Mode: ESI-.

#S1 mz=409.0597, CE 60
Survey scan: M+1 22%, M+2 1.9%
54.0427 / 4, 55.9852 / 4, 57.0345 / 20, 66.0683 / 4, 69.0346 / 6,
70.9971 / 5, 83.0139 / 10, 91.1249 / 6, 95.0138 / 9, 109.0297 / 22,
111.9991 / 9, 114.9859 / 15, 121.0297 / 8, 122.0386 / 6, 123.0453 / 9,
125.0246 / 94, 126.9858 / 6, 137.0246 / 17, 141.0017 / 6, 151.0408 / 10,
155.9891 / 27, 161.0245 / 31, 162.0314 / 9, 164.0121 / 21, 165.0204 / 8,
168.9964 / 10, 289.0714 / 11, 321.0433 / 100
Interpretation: Likely formula C18H18O9S ([M-H]-, ion C18H17O9S-). tR 4.4 min.
Fragment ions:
- 57.0345: C3H5O-
- 69.0346: C4H5O-
- 70.9971: C3H3S-
- 83.0139: C4H3O2-
- 95.0138: C5H3O2-
- 109.0297: C6H5O2-
- 114.9859: C4H3O2S-
- 121.0297: C7H5O2-
- 123.0453: C7H7O2-
- 125.0246: C6H5O3-
- 126.9858: C5H3O2S-
- 137.0246: C7H5O3-
- 141.0017: C6H5O2S-
- 151.0408: C8H7O3-
- 155.9891: C6H4O3S-•
- 161.0245: C9H5O3-
- 165.0204: C8H5O4-
- 168.9964: C7H5O3S-
- 289.0714: C15H13O6-
- 321.0433: C15H13O6S- loss of C3H4O3

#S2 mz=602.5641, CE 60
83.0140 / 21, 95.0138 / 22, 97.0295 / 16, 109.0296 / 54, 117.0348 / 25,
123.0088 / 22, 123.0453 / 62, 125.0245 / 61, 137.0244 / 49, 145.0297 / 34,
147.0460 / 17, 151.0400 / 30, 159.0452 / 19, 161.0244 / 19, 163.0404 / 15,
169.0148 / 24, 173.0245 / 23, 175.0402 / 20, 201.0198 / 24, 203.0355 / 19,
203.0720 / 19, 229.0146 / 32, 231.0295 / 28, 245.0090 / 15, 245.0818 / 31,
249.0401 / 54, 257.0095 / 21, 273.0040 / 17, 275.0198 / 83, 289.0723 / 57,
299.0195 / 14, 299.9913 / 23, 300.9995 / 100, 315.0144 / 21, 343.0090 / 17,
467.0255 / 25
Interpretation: By mass alone: 125.0245 C6H5O3-, 123.0453 C7H7O2-, 109.0296 C6H5O2-, 97.0295 C5H5O2-, 95.0138 C5H3O2-, 83.0140 C4H3O2-. tR 3.9 min.

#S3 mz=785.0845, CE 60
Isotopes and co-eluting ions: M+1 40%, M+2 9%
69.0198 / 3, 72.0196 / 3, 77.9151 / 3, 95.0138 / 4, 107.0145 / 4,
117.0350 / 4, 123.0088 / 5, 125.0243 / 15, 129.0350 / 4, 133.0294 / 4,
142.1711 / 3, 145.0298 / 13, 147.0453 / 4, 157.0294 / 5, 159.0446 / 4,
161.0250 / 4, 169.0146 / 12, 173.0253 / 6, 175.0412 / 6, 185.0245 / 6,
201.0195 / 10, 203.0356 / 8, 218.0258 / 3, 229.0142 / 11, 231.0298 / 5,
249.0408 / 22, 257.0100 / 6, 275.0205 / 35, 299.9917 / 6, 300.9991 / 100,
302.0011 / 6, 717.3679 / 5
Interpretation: Likely formula C34H26O22 ([M-H]-, ion C34H25O22-). Class: Tannins. tR 4.1 min.
Ranked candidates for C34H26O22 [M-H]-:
- 0.09 Tellimagrandin I, O=CC(OC(=O)c1cc(O)c(O)c(O)c1)C(OC(=O)c1cc(O)c(O)c(O)c1)C1OC(=O)c2cc(O)c(O)c(O)c2-c2c(cc(O)c(O)c2O)C(=O)OCC1O
- 0.06 O=C(OCC1OC(OC(=O)c2cc(O)c(O)c(O)c2)C(O)C2OC(=O)c3cc(O)c(O)c(O)c3-c3c(cc(O)c(O)c3O)C(=O)OC12)c1cc(O)c(O)c(O)c1
- 0.85 something else
Fragment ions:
- 117.0350: C8H5O-
- 125.0243: C6H5O3-
- 129.0350: C9H5O-
- 133.0294: C8H5O2-
- 145.0298: C9H5O2-
- 169.0146: C7H5O5-
- 203.0356: C11H7O4-
- 231.0298: C12H7O5-
- 249.0408: C12H9O6-
- 275.0205: C13H7O7-

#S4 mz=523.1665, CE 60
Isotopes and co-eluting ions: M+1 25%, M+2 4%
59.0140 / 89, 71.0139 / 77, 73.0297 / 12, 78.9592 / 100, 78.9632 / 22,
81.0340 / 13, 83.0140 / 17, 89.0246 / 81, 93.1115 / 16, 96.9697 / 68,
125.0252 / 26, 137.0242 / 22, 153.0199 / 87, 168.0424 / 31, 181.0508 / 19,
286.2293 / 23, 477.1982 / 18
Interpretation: Composition C21H31O15-; not identified further. tR 4.4 min.
Fragment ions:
- 59.0140: C2H3O2-
- 71.0139: C3H3O2-
- 73.0297: C3H5O2-
- 81.0340: C5H5O-
- 83.0140: C4H3O2-
- 89.0246: C3H5O3-
- 125.0252: C6H5O3-
- 137.0242: C7H5O3-
- 153.0199: C7H5O4-
- 168.0424: C8H8O4-•
- 181.0508: C9H9O4-

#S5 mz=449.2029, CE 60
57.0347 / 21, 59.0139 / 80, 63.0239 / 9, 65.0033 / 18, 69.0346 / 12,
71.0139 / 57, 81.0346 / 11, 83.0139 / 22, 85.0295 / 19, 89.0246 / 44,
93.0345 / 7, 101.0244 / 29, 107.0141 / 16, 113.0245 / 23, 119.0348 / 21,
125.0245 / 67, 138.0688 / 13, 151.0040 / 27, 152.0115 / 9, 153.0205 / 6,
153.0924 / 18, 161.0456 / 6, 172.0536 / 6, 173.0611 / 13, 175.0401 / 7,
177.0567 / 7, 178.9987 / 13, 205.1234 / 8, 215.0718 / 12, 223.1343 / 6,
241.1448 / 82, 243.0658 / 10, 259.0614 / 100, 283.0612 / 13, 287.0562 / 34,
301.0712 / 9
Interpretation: Likely formula C19H32O9 ([M+HCOO]-, ion C20H33O11-). The spectrum may be mixed. tR 4.4 min.
Fragment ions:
- 57.0347: C3H5O-
- 59.0139: C2H3O2-
- 63.0239: C5H3-
- 65.0033: C4HO-
- 69.0346: C4H5O-
- 71.0139: C3H3O2-
- 81.0346: C5H5O-
- 83.0139: C4H3O2-
- 85.0295: C4H5O2-
- 89.0246: C3H5O3-
- 93.0345: C6H5O-
- 101.0244: C4H5O3-
- 113.0245: C5H5O3-
- 119.0348: C4H7O4-
- 125.0245: C6H5O3-
- 138.0688: C8H10O2-•
- 153.0924: C9H13O2-
- 161.0456: C6H9O5-
- 173.0611: C11H9O2-
- 175.0401: C10H7O3-
- 177.0567: C10H9O3-
- 205.1234: C13H17O2-
- 215.0718: C13H11O3-
- 223.1343: C13H19O3-
- 241.1448: C13H21O4-
- 243.0658: C14H11O4-

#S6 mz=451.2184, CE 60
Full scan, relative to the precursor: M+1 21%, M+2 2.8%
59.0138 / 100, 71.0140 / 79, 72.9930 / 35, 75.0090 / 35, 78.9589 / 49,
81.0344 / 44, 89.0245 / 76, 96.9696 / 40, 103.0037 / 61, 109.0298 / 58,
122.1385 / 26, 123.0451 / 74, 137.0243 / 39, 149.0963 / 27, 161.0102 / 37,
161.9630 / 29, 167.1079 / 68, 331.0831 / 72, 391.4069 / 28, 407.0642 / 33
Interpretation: Tentative composition C20H35O11-. tR 3.9 min.
Fragment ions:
- 59.0138: C2H3O2-
- 71.0140: C3H3O2-
- 72.9930: C2HO3-
- 75.0090: C2H3O3-
- 81.0344: C5H5O-
- 89.0245: C3H5O3-
- 103.0037: C3H3O4-
- 109.0298: C6H5O2-
- 123.0451: C7H7O2-
- 137.0243: C7H5O3-
- 161.0102: C5H5O6-
- 167.1079: C10H15O2-

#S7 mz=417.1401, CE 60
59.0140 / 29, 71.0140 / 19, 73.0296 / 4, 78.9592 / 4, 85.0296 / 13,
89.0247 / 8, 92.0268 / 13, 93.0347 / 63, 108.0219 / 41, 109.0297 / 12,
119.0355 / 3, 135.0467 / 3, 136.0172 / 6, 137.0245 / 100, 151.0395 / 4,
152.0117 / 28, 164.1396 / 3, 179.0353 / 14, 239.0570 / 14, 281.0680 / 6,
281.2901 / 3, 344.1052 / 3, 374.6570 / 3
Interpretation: [M-H]- of C18H26O11; a weak lead is CC(O)(COC1OC(COC(=O)c2ccc(O)cc2)C(O)C(O)C1O)C(O)CO or something close to it. Class: Fatty Acyls. The spectrum may be mixed. tR 4.4 min.
Ranked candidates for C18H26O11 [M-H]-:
- 0.41 CC(O)(COC1OC(COC(=O)c2ccc(O)cc2)C(O)C(O)C1O)C(O)CO
- 0.59 something else
Fragment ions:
- 59.0140: C2H3O2-
- 71.0140: C3H3O2-
- 85.0296: C4H5O2-
- 89.0247: C3H5O3-
- 92.0268: C6H4O-•
- 93.0347: C6H5O-
- 108.0219: C6H4O2-•
- 109.0297: C6H5O2-
- 137.0245: C7H5O3-
- 152.0117: C7H4O4-•
- 179.0353: C9H7O4-
- 239.0570: C11H11O6-

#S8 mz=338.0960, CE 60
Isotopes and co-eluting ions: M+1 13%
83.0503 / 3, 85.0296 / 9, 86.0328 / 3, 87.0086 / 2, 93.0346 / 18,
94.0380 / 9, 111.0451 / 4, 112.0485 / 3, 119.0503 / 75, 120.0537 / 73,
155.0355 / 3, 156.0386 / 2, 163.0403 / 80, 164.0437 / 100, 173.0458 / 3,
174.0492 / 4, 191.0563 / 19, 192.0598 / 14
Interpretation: Composition C16H17O8-; not identified further. Class: Organooxygen compounds. What was isolated is the M+1 isotope of that ion. tR 4.0 min.

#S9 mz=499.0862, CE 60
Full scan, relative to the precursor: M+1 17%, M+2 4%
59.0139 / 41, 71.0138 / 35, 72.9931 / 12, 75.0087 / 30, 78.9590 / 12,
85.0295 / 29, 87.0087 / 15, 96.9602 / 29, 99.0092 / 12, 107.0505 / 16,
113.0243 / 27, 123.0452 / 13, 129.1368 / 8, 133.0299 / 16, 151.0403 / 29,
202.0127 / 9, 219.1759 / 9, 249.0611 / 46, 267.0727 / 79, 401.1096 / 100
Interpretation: Neutral losses: H3PO4 to 401.1096. By mass alone: 123.0452 C7H7O2-, 113.0243 C5H5O3-, 107.0505 C7H7O-, 99.0092 C4H3O3-, 87.0087 C3H3O3-, 85.0295 C4H5O2-, 75.0087 C2H3O3-, 72.9931 C2HO3-, 71.0138 C3H3O2-, 59.0139 C2H3O2-. tR 4.2 min.

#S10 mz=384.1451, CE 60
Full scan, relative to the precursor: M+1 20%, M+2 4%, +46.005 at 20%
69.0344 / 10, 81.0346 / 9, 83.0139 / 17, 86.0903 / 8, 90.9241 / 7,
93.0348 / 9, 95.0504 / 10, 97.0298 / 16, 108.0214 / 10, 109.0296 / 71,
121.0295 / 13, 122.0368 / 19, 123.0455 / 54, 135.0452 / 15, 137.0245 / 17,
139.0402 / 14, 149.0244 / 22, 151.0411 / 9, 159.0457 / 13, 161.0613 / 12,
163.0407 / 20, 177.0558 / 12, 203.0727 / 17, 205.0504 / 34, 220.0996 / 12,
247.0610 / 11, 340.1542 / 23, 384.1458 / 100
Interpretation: Likely formula C21H23NO6 ([M-H]-, ion C21H22NO6-). tR 4.5 min.
Fragment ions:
- 69.0344: C4H5O-
- 81.0346: C5H5O-
- 83.0139: C4H3O2-
- 93.0348: C6H5O-
- 95.0504: C6H7O-
- 97.0298: C5H5O2-
- 108.0214: C6H4O2-•
- 109.0296: C6H5O2-
- 121.0295: C7H5O2-
- 122.0368: C7H6O2-•
- 123.0455: C7H7O2-
- 135.0452: C8H7O2-
- 137.0245: C7H5O3-
- 139.0402: C7H7O3-
- 149.0244: C8H5O3-
- 151.0411: C8H7O3-
- 159.0457: C10H7O2-
- 161.0613: C10H9O2-
- 163.0407: C9H7O3-
- 177.0558: C10H9O3-
- 205.0504: C11H9O4-
- 247.0610: C13H11O5-
- 384.1458: C21H22NO6- (precursor)

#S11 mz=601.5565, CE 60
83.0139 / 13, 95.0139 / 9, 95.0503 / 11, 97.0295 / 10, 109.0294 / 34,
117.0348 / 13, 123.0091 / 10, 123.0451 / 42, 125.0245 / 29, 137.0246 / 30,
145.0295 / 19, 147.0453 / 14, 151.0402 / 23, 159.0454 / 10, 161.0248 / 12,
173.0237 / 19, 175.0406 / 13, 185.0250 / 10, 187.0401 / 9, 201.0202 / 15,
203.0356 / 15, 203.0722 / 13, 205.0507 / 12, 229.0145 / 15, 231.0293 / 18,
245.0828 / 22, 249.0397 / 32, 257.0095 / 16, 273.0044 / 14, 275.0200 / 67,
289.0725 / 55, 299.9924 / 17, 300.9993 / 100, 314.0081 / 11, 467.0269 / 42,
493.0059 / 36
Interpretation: By mass alone: 125.0245 C6H5O3-, 123.0451 C7H7O2-, 109.0294 C6H5O2-, 97.0295 C5H5O2-, 95.0503 C6H7O-, 95.0139 C5H3O2-, 83.0139 C4H3O2-. tR 4.0 min.

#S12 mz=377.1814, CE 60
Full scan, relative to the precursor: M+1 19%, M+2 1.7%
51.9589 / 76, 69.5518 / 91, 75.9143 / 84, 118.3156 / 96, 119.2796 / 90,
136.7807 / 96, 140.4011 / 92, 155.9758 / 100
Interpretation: Tentative composition C17H29O9-. Another ion of the same compound would help confirm this. Much of the strong signal is not assigned to this ion. tR 4.1 min.

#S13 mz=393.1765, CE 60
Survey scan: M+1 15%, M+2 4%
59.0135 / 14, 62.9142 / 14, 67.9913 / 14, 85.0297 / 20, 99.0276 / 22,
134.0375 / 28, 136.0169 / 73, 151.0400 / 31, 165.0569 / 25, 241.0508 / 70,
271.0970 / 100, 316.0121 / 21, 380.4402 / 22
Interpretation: By mass alone: 85.0297 C4H5O2-, 59.0135 C2H3O2-. tR 4.2 min.

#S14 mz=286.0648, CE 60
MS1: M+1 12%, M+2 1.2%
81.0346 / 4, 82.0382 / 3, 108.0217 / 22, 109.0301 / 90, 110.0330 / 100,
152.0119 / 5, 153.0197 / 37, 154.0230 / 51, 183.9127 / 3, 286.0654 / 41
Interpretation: Composition C12H13O8-; not identified further. What was isolated is the M+1 isotope of that ion. tR 4.3 min.

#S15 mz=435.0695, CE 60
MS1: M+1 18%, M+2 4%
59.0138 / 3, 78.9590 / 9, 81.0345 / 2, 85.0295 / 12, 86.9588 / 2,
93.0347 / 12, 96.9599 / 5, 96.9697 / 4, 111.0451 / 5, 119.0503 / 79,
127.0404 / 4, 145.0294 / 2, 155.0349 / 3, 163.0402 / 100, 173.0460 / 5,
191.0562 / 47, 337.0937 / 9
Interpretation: Candidate ion formulas, none certain: C16H20O12P- (90% of fragment height). If right, neutral C16H21O12P, [M-H]-. Assuming C16H20O12P-: main product ions: 337.0937 C16H17O8-, 191.0562 C7H11O6-, 173.0460 C7H9O5-, 163.0402 C9H7O3-, 119.0503 C8H7O-, 111.0451 C6H7O2-, 96.9697 H2O4P-, 93.0347 C6H5O-, 85.0295 C4H5O2-, 78.9590 O3P-. tR 4.0 min.

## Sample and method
Sample origin: Quercus ilex
MS platform: Thermo Q Exactive Orbitrap
Study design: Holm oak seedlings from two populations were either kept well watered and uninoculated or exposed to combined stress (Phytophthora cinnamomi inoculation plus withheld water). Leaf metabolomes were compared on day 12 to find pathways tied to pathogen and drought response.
Time: day 12
Method: negative mode
Material: leaf
Treatment: control (watered, not inoculated)
This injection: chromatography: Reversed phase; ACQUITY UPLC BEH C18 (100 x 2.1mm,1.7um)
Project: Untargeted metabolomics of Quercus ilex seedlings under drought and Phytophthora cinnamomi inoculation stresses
